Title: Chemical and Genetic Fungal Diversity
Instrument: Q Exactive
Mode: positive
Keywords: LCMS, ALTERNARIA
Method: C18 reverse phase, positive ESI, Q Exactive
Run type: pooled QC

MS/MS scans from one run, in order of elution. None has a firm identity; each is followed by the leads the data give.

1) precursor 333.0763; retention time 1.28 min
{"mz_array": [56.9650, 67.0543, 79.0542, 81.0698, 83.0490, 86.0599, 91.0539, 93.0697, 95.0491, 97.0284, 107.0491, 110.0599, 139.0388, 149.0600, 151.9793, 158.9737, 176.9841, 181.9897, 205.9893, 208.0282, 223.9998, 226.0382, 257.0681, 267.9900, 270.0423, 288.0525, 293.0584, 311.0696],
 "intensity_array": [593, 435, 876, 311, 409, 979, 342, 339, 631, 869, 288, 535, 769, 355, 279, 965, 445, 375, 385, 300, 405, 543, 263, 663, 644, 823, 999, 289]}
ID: Reads as metal adduct ion. (p = 0.57)

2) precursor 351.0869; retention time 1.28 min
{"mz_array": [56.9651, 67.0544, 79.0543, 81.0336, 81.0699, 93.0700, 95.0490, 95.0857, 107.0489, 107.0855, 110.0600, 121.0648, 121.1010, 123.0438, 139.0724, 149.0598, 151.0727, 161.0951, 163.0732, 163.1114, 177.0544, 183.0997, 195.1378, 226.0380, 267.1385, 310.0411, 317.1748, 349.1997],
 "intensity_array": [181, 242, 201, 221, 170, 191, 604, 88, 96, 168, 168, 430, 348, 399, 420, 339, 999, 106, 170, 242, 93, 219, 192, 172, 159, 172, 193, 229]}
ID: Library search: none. Ranked ion formulas (unconfirmed): C15H20NaO6S+ (80% of fragment height). Low-mass fragments fit 121.1010 C9H13+, 107.0855 C8H11+, 95.0857 C7H11+, 93.0700 C7H9+, 81.0699 C6H9+, 81.0336 C5H5O+, 79.0543 C6H7+, 67.0544 C5H7+.

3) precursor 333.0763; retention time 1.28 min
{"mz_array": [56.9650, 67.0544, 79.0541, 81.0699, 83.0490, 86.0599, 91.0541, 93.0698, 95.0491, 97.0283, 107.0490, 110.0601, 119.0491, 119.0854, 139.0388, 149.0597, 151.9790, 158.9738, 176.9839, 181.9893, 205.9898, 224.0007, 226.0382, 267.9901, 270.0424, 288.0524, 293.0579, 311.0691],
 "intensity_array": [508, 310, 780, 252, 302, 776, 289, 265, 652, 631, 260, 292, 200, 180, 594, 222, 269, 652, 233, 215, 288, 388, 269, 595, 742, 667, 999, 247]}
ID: Reads as metal adduct ion. (p = 0.56)

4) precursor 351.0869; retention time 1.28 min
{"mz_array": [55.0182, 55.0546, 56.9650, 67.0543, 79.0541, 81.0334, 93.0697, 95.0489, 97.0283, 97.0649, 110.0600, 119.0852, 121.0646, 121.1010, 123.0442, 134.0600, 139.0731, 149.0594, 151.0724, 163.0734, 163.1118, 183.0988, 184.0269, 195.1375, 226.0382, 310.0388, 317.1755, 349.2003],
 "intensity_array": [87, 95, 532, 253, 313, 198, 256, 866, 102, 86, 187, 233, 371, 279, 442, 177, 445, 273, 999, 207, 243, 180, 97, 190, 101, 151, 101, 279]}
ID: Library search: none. No confident formula. Low-mass fragments fit 123.0442 C7H7O2+, 121.1010 C9H13+, 119.0852 C9H11+, 97.0649 C6H9O+, 93.0697 C7H9+, 79.0541 C6H7+, 67.0543 C5H7+, 55.0546 C4H7+, 55.0182 C3H3O+.

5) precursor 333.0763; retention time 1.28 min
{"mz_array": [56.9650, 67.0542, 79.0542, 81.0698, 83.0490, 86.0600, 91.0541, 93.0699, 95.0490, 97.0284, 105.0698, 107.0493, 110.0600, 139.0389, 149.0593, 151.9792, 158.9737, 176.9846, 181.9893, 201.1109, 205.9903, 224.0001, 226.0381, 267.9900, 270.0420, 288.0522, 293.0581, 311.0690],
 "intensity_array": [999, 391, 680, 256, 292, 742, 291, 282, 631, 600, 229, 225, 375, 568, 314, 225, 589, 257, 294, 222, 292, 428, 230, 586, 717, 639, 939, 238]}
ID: Reads as metal adduct ion. (p = 0.56)

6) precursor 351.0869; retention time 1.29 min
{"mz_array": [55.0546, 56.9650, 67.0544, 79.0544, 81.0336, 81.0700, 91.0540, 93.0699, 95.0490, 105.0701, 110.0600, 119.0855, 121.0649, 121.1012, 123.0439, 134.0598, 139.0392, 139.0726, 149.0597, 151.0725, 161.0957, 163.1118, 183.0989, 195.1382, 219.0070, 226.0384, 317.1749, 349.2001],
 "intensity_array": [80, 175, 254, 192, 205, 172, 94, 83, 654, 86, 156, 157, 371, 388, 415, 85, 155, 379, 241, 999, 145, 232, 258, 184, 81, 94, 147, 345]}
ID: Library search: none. Ranked ion formulas (unconfirmed): C15H20NaO6S+ (83% of fragment height). Low-mass fragments fit 139.0392 C7H7O3+, 121.1012 C9H13+, 121.0649 C8H9O+, 119.0855 C9H11+, 105.0701 C8H9+, 93.0699 C7H9+, 91.0540 C7H7+, 81.0700 C6H9+, 81.0336 C5H5O+, 79.0544 C6H7+, 67.0544 C5H7+, 55.0546 C4H7+.

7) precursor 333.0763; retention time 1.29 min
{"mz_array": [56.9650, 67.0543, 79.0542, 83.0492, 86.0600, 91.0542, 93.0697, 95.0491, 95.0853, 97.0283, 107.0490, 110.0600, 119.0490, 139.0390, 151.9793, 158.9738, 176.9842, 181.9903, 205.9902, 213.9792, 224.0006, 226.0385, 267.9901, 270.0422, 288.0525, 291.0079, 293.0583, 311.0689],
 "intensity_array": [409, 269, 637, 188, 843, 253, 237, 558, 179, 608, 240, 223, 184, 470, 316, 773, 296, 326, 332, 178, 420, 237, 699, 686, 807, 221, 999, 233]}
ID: Ion formula probably C20H13O5+. The call may need more than this one scan. Some main peaks are unassigned, so the spectrum may be mixed.

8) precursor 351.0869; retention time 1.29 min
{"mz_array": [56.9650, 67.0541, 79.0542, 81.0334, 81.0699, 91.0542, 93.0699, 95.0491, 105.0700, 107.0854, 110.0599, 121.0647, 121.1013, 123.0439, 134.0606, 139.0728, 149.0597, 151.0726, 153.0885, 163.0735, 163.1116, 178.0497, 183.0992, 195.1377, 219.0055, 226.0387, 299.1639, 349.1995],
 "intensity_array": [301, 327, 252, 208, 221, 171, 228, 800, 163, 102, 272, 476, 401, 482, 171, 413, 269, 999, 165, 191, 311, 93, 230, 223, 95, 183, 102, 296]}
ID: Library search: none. No confident formula. Low-mass fragments fit 121.1013 C9H13+, 107.0854 C8H11+, 105.0700 C8H9+, 93.0699 C7H9+, 91.0542 C7H7+, 81.0699 C6H9+, 79.0542 C6H7+, 67.0541 C5H7+. Commonly read as 91.0542 (benzyl or tropylium), though other structures fit.

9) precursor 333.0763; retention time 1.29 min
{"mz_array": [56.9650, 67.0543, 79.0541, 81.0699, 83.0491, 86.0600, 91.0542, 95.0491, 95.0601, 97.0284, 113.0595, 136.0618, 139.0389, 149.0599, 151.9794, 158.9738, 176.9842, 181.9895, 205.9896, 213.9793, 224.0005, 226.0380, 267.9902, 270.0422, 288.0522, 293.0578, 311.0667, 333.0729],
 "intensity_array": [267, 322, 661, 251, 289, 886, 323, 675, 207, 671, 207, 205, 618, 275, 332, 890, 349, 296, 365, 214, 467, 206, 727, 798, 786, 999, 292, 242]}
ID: Ion formula probably C20H13O5+. The call may need more than this one scan. Some main peaks are unassigned, so the spectrum may be mixed.

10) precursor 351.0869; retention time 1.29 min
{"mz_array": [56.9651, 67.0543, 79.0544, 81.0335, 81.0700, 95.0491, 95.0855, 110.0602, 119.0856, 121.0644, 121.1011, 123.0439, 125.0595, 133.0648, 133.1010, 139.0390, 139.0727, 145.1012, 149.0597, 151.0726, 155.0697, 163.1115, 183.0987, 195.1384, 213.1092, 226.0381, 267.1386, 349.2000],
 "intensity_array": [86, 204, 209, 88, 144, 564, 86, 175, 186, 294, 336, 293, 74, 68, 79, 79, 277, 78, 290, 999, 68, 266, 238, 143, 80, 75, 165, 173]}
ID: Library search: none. Ranked ion formulas (unconfirmed): C15H20NaO6S+ (84% of fragment height). Low-mass fragments fit 145.1012 C11H13+, 139.0390 C7H7O3+, 133.1010 C10H13+, 121.1011 C9H13+, 119.0856 C9H11+, 110.0602 C6H8NO+, 95.0855 C7H11+, 81.0700 C6H9+, 79.0544 C6H7+, 67.0543 C5H7+.

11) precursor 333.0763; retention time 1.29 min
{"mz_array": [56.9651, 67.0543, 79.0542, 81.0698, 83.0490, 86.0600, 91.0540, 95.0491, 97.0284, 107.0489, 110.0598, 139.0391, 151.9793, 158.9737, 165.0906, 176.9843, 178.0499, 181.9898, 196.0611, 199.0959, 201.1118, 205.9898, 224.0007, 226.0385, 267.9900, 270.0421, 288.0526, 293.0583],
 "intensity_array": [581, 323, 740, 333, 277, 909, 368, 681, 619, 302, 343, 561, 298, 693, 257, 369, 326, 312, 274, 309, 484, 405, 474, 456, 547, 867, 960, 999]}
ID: Ion formula probably C20H13O5+. The call may need more than this one scan. Some main peaks are unassigned, so the spectrum may be mixed.

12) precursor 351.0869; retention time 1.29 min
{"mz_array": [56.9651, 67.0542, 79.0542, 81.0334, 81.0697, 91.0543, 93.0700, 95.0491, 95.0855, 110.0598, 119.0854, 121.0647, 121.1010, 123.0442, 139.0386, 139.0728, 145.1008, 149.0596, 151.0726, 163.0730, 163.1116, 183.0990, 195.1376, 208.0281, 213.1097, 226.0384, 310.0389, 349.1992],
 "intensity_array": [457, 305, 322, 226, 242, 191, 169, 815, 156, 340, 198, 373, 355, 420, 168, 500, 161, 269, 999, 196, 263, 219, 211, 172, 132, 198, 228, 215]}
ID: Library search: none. No confident formula. Low-mass fragments fit 145.1008 C11H13+, 123.0442 C7H7O2+, 121.1010 C9H13+, 119.0854 C9H11+, 95.0855 C7H11+, 93.0700 C7H9+, 91.0543 C7H7+, 81.0697 C6H9+, 79.0542 C6H7+, 67.0542 C5H7+. Commonly read as 91.0543 (benzyl or tropylium), though other structures fit.

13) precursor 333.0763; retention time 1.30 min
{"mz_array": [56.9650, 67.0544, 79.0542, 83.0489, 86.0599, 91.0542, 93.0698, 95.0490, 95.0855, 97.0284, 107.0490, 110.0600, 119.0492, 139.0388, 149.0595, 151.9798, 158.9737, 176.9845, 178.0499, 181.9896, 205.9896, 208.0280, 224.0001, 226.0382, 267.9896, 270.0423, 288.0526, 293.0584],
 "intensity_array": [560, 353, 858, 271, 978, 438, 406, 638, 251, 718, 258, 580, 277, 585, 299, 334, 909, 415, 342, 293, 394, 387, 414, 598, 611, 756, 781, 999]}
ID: Reads as metal adduct ion. (p = 0.57)

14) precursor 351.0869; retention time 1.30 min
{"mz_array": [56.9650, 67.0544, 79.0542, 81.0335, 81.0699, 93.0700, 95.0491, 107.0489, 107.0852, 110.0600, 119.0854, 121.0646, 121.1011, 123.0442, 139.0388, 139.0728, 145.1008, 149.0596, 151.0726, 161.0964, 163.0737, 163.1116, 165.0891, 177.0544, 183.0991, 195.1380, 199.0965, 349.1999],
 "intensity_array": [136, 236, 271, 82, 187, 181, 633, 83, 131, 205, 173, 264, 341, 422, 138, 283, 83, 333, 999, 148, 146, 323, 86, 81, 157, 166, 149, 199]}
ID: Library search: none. Ranked ion formulas (unconfirmed): C15H20NaO6S+ (91% of fragment height). Low-mass fragments fit 145.1008 C11H13+, 123.0442 C7H7O2+, 121.1011 C9H13+, 119.0854 C9H11+, 107.0852 C8H11+, 93.0700 C7H9+, 81.0699 C6H9+, 79.0542 C6H7+, 67.0544 C5H7+.

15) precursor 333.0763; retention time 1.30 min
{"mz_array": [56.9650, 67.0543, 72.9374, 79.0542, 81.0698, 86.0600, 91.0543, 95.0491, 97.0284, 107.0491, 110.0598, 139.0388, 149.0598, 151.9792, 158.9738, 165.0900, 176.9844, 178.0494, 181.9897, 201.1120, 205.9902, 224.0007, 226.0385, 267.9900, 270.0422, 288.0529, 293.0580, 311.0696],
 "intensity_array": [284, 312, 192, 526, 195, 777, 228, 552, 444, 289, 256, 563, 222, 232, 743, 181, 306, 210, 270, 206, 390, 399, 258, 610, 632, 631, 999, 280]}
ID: Ion formula probably C20H13O5+. The call may need more than this one scan. Some main peaks are unassigned, so the spectrum may be mixed.

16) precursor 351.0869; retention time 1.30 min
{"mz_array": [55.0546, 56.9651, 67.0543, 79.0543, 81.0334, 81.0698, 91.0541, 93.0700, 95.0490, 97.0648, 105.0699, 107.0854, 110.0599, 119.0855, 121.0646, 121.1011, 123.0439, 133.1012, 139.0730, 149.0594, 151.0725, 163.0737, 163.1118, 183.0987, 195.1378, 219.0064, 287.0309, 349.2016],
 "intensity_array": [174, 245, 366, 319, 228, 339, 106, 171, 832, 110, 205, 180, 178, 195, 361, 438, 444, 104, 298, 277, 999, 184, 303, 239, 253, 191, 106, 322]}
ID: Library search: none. Ranked ion formulas (unconfirmed): C15H20NaO6S+ (87% of fragment height). Low-mass fragments fit 133.1012 C10H13+, 121.1011 C9H13+, 119.0855 C9H11+, 107.0854 C8H11+, 105.0699 C8H9+, 97.0648 C6H9O+, 93.0700 C7H9+, 91.0541 C7H7+, 81.0698 C6H9+, 79.0543 C6H7+, 67.0543 C5H7+, 55.0546 C4H7+.

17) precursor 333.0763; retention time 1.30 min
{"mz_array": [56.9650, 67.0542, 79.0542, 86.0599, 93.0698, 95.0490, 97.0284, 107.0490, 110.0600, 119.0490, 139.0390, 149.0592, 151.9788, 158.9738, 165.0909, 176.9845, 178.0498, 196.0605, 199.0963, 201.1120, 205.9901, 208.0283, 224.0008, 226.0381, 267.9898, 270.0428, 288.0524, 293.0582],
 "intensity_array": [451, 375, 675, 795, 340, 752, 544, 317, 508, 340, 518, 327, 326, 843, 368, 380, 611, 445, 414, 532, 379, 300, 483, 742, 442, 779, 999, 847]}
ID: Ion formula probably C20H13O5+. The call may need more than this one scan. Some main peaks are unassigned, so the spectrum may be mixed.

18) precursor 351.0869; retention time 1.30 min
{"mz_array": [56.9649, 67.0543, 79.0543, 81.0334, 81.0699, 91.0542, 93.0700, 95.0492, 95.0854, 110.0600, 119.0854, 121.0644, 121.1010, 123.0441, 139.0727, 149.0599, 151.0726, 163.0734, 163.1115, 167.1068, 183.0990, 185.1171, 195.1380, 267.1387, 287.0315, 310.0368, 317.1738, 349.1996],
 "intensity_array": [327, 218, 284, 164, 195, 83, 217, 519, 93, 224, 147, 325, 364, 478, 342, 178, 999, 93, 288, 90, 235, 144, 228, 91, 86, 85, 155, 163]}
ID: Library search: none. Ranked ion formulas (unconfirmed): C15H20NaO6S+ (83% of fragment height). Low-mass fragments fit 123.0441 C7H7O2+, 121.1010 C9H13+, 119.0854 C9H11+, 95.0854 C7H11+, 93.0700 C7H9+, 91.0542 C7H7+, 81.0699 C6H9+, 79.0543 C6H7+, 67.0543 C5H7+.

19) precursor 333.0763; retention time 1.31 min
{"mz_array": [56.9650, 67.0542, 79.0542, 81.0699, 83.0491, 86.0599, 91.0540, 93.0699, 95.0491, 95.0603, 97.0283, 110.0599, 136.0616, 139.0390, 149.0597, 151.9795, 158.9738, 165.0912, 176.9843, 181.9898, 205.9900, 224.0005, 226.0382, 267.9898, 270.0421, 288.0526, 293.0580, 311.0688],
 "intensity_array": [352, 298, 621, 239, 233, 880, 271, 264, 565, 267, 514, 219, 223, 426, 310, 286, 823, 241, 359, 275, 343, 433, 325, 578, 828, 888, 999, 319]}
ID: Ion formula probably C20H13O5+. The call may need more than this one scan. Some main peaks are unassigned, so the spectrum may be mixed.
